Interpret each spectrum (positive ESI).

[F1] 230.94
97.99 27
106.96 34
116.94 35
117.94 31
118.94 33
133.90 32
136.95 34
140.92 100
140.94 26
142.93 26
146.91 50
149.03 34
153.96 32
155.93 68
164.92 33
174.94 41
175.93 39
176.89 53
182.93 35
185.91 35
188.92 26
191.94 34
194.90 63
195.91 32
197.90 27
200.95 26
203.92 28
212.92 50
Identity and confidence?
Likely inorganic or metal-containing ion. (p = 0.65). Observed at 2.2 min.

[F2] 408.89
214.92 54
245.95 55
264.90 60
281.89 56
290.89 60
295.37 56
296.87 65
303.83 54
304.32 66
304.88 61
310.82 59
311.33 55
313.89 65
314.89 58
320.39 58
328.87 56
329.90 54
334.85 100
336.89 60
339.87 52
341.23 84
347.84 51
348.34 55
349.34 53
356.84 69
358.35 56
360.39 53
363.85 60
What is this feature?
Likely inorganic or metal-containing ion. (p = 0.65). Observed at 2.6 min.

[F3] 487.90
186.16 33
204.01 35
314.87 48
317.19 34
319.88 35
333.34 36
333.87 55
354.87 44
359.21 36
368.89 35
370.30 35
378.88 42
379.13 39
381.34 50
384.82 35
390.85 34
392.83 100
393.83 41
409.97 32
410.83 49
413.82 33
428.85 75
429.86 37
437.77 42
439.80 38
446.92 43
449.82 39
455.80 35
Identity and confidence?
Likely inorganic or metal-containing ion. (p = 0.65). Observed at 2.6 min.

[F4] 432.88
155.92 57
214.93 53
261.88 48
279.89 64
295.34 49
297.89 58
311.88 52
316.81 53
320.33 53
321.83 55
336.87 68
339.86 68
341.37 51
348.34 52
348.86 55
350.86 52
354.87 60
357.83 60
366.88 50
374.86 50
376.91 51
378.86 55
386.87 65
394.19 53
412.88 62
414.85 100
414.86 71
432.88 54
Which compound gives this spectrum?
Likely inorganic or metal-containing ion. (p = 0.65). Observed at 2.6 min.

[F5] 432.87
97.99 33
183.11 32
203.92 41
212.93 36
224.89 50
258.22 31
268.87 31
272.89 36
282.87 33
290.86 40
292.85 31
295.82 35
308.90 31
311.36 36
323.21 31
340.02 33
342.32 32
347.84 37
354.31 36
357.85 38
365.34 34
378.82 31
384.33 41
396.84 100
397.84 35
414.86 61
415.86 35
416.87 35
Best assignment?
Likely inorganic or metal-containing ion. (p = 0.65). Observed at 2.4 min.

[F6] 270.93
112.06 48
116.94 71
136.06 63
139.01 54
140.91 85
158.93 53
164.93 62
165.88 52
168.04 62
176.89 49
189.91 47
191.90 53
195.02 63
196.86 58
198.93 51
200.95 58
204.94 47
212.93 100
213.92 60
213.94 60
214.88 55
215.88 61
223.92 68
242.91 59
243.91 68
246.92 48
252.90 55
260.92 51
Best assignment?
Likely inorganic or metal-containing ion. (p = 0.65). Observed at 2.7 min.

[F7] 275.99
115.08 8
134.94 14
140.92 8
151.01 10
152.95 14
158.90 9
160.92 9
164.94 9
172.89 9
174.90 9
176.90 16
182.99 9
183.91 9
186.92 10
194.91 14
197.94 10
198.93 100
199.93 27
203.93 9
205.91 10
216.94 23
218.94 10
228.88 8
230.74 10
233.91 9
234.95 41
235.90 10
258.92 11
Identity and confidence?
Likely inorganic or metal-containing ion. (p = 0.65). Observed at 2.8 min.

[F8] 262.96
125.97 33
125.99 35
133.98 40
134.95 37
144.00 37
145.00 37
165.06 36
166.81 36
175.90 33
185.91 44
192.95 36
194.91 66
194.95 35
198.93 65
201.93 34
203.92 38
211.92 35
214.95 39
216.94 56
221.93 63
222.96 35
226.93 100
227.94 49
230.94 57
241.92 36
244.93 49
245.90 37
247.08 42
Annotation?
Likely inorganic or metal-containing ion. (p = 0.65). Observed at 2.2 min.

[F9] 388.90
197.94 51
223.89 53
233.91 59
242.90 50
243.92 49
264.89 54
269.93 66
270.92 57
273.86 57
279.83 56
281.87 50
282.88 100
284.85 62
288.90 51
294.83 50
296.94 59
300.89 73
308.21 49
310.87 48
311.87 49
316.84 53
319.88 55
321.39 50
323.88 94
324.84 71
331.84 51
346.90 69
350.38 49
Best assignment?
Likely inorganic or metal-containing ion. (p = 0.65). Observed at 2.7 min.

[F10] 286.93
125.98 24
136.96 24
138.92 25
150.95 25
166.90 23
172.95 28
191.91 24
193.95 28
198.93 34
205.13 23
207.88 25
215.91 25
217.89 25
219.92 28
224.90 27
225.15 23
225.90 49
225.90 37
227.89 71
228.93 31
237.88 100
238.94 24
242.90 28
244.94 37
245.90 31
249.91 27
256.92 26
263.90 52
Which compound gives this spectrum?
Likely inorganic or metal-containing ion. (p = 0.65). Observed at 2.5 min.

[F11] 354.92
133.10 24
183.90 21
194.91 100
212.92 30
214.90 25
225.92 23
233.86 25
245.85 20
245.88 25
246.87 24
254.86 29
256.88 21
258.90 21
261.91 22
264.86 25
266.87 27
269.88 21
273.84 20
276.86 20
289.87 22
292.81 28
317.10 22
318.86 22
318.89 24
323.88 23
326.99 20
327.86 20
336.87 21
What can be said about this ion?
Likely inorganic or metal-containing ion. (p = 0.65). Observed at 2.6 min.

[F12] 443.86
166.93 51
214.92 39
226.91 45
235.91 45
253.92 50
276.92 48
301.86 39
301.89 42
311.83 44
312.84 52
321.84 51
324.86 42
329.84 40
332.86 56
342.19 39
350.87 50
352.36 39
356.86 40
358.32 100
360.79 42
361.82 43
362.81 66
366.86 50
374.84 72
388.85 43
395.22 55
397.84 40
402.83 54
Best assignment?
Likely inorganic or metal-containing ion. (p = 0.65). Observed at 2.5 min.

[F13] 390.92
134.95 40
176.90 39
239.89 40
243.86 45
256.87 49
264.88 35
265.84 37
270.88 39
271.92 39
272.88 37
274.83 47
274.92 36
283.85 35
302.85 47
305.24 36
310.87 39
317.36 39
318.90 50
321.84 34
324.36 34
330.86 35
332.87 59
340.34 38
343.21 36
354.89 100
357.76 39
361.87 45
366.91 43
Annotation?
Likely inorganic or metal-containing ion. (p = 0.65). Observed at 2.4 min.

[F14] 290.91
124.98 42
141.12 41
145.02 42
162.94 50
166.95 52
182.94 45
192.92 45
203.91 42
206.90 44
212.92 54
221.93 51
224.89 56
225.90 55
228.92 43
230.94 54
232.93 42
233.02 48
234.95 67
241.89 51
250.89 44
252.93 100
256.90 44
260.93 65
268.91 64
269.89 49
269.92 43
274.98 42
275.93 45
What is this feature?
Likely inorganic or metal-containing ion. (p = 0.65). Observed at 2.5 min.

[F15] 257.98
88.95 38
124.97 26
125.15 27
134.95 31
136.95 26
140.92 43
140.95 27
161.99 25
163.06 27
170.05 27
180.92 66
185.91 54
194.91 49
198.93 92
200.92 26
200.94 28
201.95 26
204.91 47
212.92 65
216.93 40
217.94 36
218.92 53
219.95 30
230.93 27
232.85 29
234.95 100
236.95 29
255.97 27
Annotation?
Likely inorganic or metal-containing ion. (p = 0.65). Observed at 2.7 min.

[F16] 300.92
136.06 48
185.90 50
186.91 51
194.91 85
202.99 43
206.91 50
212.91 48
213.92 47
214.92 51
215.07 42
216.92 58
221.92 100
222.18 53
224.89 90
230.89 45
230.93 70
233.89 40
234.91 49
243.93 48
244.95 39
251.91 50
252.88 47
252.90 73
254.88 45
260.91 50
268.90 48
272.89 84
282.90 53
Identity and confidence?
Likely inorganic or metal-containing ion. (p = 0.65). Observed at 2.5 min.

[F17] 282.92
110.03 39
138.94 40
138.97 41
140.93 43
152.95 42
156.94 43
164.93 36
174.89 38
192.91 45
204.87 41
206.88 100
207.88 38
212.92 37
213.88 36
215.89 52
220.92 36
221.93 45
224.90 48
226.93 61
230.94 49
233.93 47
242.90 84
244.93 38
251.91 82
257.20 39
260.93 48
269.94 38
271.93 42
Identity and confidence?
Likely inorganic or metal-containing ion. (p = 0.65). Observed at 2.4 min.

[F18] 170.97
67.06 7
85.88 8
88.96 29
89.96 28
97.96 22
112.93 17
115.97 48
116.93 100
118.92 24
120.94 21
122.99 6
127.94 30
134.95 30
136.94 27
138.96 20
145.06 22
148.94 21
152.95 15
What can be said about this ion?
Likely inorganic or metal-containing ion. (p = 0.65). Observed at 2.6 min.

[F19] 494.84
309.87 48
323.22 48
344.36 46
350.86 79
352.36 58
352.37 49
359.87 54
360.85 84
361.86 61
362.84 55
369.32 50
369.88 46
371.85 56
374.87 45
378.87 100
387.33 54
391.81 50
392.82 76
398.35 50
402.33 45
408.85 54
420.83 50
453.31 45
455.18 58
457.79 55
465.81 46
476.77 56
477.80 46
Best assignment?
Likely inorganic or metal-containing ion. (p = 0.65). Observed at 2.2 min.

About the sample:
Listed for the study as a whole: Acropora yongei, Pocillopora damicornis, Bryopsis, Halimeda
Instrument: maXis
This injection: method: maXis instrument
Dataset: coral-algae laboratory interaction experiments
